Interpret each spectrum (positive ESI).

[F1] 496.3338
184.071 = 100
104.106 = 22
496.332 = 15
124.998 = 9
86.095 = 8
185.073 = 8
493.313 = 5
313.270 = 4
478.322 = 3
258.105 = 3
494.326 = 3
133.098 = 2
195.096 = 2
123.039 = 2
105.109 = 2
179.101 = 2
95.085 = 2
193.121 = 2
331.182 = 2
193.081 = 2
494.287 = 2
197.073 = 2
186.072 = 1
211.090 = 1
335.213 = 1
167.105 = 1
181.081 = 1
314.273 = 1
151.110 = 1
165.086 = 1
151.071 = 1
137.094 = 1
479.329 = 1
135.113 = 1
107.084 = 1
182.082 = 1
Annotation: The ion is C24H51NO7P+. This scan alone may not settle the call. Eluted at 6.6 min.

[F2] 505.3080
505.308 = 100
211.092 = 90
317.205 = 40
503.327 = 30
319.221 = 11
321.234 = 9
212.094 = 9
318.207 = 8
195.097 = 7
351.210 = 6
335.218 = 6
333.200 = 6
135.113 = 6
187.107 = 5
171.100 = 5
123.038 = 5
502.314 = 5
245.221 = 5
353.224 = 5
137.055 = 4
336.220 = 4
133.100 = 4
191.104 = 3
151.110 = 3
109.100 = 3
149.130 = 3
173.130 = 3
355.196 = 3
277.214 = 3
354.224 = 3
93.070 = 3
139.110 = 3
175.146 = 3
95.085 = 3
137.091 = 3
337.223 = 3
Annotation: Tentative composition C27H46NaO7+. This scan alone may not settle the call. Eluted at 7.0 min.
Assigned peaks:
  m/z 505.308 precursor
  m/z 319.221 C18H32NaO3+
  m/z 317.205 C18H30NaO3+
  m/z 211.092 C9H16NaO4+
  m/z 137.055 C6H10NaO2+

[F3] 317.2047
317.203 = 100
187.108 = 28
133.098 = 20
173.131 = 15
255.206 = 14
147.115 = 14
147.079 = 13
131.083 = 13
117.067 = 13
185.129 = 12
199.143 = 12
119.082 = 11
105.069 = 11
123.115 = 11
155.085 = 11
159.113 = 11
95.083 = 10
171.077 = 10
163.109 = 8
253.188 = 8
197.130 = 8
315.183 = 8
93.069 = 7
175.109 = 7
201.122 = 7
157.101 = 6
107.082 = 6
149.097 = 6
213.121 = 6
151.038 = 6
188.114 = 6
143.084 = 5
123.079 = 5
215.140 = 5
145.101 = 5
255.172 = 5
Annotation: Losses from the precursor: CH2O2 + H2O to 253.188. Small ions: 145.101 C11H13+. Eluted at 6.7 min.

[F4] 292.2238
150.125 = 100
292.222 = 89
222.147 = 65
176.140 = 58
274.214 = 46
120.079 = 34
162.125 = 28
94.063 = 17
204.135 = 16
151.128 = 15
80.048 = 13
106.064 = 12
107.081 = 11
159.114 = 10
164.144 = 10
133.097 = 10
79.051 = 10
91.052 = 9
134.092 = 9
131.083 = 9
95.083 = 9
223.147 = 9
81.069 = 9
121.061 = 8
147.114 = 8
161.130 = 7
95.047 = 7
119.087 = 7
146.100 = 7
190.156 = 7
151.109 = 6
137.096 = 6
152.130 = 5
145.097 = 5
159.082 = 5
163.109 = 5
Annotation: Losses from the precursor: H2O to 274.214. Ranked ion formulas (unconfirmed): C13H30N3O4+ 0.12. Eluted at 7.0 min.

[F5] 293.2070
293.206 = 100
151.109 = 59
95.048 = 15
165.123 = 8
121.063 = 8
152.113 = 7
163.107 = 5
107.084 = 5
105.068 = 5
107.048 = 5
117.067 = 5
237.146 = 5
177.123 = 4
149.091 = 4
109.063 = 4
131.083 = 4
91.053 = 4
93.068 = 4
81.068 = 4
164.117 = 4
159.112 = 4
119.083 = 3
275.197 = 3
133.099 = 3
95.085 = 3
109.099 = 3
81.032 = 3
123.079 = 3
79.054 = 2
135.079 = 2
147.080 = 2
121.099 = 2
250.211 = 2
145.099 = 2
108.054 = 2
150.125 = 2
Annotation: Ranked ion formulas (unconfirmed): C13H29N2O5+ 0.29. Eluted at 6.3 min.

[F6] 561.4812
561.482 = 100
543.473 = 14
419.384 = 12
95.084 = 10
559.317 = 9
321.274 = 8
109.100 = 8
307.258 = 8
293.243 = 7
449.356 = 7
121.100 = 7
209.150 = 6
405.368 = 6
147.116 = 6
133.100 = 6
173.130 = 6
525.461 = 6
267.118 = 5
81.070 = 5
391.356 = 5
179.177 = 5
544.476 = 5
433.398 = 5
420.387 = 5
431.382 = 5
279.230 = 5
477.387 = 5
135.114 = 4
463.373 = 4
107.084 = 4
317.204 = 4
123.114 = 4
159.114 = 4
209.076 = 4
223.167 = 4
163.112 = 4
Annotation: The ion is C36H65O4+. This scan alone may not settle the call. Eluted at 6.9 min.

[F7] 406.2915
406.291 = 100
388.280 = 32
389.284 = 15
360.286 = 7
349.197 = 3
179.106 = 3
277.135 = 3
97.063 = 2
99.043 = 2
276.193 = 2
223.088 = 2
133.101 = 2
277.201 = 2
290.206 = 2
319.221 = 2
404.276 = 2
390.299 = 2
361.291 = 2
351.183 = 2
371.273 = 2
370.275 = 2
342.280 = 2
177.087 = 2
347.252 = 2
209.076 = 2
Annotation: Losses from the precursor: H2O to 388.280, CH2O2 to 360.286. Eluted at 7.6 min.

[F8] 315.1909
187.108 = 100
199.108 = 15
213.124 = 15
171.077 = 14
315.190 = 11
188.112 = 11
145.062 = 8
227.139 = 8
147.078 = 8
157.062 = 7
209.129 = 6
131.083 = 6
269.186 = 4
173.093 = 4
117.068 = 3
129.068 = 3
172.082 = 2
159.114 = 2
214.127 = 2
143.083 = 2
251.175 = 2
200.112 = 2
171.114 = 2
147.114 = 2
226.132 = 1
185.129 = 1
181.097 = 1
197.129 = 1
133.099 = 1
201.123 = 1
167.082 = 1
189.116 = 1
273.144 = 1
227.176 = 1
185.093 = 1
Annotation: Tentative composition C18H28NaO3+. Another ion of the same compound would help confirm this. Eluted at 6.3 min.
Assigned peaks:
  m/z 315.190 precursor
  m/z 269.186 C17H26NaO+
  m/z 227.139 C14H20NaO+
  m/z 213.124 C13H18NaO+
  m/z 199.108 C12H16NaO+
  m/z 187.108 C11H16NaO+
  m/z 173.093 C10H14NaO+
  m/z 171.077 C10H12NaO+
  m/z 157.062 C9H10NaO+
  m/z 147.078 C8H12NaO+
  m/z 145.062 C8H10NaO+

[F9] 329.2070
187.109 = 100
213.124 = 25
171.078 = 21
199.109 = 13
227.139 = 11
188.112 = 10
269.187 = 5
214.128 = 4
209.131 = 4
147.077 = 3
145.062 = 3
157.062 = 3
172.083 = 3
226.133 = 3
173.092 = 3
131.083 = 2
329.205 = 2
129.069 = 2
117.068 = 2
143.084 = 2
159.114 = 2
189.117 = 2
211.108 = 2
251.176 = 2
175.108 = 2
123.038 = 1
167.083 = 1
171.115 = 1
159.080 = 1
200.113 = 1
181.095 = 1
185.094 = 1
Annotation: Ranked ion formulas (unconfirmed): C16H29N2O5+ 0.36. Eluted at 7.2 min.

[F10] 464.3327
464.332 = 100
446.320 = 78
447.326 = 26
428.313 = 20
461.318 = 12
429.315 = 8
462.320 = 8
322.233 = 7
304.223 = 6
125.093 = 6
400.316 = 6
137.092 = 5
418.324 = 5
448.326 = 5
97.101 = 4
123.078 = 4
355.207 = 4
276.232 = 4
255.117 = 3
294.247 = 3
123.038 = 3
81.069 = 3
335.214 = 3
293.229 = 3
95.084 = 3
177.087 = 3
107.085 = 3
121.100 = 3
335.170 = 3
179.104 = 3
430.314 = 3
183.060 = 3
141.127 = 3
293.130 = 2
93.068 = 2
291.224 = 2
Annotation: Ion C27H46NO5+, likely [M+H]+ of C27H45NO5; structure open. Eluted at 7.4 min.

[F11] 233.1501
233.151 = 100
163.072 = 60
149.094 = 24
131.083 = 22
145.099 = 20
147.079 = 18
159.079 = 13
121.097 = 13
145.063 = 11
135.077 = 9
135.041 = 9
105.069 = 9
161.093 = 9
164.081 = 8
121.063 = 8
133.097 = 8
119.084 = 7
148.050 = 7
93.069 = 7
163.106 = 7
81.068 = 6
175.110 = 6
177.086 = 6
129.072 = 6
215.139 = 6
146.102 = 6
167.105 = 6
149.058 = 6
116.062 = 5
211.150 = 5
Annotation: Losses from the precursor: C4H8 to 177.086. Small ions: 163.106 C6H15N2O3+. Ranked ion formulas (unconfirmed): C13H22NaO2+ 0.18. Eluted at 6.2 min.

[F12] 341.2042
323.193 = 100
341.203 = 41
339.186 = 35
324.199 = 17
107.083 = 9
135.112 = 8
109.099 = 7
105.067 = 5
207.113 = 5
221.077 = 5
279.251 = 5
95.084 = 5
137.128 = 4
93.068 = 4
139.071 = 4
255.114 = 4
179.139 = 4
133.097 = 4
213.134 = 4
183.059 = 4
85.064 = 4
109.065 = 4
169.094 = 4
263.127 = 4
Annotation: Losses from the precursor: H2O to 323.193. Ranked ion formulas (unconfirmed): C15H30N2NaO5+ 0.42. Eluted at 6.4 min.

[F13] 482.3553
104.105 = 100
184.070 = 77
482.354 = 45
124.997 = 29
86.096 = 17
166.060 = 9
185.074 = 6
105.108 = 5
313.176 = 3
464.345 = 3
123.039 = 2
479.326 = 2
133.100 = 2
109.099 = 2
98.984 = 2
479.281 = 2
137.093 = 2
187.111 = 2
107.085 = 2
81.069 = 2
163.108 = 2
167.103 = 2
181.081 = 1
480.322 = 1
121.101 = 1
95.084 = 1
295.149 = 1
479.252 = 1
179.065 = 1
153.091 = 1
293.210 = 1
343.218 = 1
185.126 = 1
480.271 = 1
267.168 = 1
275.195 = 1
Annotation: Likely the lipid LPC O-16:0 (C24H52NO6P, [M+H]+). This scan alone may not settle the call. Eluted at 6.8 min.
Assigned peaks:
  m/z 104.105 C5H14NO+
  m/z 86.096 C5H12N+

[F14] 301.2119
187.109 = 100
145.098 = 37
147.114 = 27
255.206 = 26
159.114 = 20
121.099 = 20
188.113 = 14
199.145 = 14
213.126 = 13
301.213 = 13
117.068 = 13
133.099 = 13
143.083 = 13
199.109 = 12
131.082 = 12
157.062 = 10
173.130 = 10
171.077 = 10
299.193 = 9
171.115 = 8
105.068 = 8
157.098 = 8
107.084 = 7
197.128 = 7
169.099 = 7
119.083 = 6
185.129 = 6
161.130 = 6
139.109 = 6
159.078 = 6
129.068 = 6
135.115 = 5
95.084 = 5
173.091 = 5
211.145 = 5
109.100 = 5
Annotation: Losses from the precursor: CH2O2 to 255.206. Ranked ion formulas (unconfirmed): C15H29N2O4+ 0.72; C18H30NaO2+ 0.19. If right, neutral C15H28N2O4, [M+H]+. Under C15H29N2O4+: fragments: 255.206 C14H27N2O2+, 211.145 C11H19N2O2+, 199.145 C10H19N2O2+, 199.109 C9H15N2O3+, 197.128 C10H17N2O2+, 187.109 C8H15N2O3+, 185.129 C9H17N2O2+, 173.130 C8H17N2O2+, 173.091 C7H13N2O3+, 171.115 C13H15+, 171.077 C7H11N2O3+, 169.099 C8H13N2O2+, 161.130 C7H17N2O2+, 159.114 C7H15N2O2+, 157.098 C7H13N2O2+, 157.062 C6H9N2O3+, 147.114 C6H15N2O2+, 145.098 C6H13N2O2+, 143.083 C6H11N2O2+, 133.099 C10H13+, 131.082 C5H11N2O2+, 121.099 C4H13N2O2+, 117.068 C4H9N2O2+, 109.100 C8H13+, 107.084 C8H11+, 95.084 C7H11+. Eluted at 6.4 min.

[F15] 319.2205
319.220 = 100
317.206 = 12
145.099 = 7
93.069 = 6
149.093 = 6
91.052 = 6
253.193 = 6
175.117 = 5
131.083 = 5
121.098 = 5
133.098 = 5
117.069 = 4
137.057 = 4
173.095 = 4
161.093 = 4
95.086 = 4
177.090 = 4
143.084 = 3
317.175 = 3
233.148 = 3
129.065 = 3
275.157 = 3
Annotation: Tentative composition C18H32NaO3+. Another ion of the same compound would help confirm this. Eluted at 7.1 min.
Assigned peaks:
  m/z 319.220 precursor
  m/z 177.090 C9H14NaO2+
  m/z 161.093 C9H14NaO+
  m/z 149.093 C8H14NaO+
  m/z 137.057 C6H10NaO2+
  m/z 95.086 C7H11+
  m/z 93.069 C7H9+

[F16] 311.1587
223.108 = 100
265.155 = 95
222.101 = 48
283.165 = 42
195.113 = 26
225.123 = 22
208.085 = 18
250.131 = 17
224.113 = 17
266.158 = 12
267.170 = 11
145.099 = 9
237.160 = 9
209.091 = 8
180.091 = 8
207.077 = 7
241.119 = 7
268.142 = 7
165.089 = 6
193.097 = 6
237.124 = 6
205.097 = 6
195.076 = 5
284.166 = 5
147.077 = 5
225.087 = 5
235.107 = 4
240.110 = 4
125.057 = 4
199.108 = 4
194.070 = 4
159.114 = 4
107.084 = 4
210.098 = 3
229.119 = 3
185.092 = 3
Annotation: Losses from the precursor: CO to 283.165, CO2 to 267.170, CH2O2 to 265.155. Ranked ion formulas (unconfirmed): C15H23N2O5+ 0.62. If right, neutral C15H22N2O5, [M+H]+. Under C15H23N2O5+: main product ions: 283.165 C14H23N2O4+, 267.170 C14H23N2O3+, 265.155 C14H21N2O3+, 241.119 C11H17N2O4+, 237.160 C13H21N2O2+, 237.124 C12H17N2O3+, 235.107 C12H15N2O3+, 225.123 C11H17N2O3+, 225.087 C10H13N2O4+, 223.108 C11H15N2O3+, 207.077 C10H11N2O3+, 205.097 C11H13N2O2+, 195.113 C10H15N2O2+, 195.076 C9H11N2O3+, 193.097 C10H13N2O2+, 165.089 C5H13N2O4+, 147.077 C5H11N2O3+, 145.099 C6H13N2O2+, 125.057 C2H9N2O4+. Eluted at 6.5 min.

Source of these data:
Organism or sample type: Mus musculus
Acquired on: maXis
Preparation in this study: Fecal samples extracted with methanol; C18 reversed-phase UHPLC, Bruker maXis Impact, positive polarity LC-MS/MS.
Run details: material: feces; method: C18 RP-UHPLC, positive mode, maXis Impact; extract: methanol
Data set: SEED Mouse Fecal
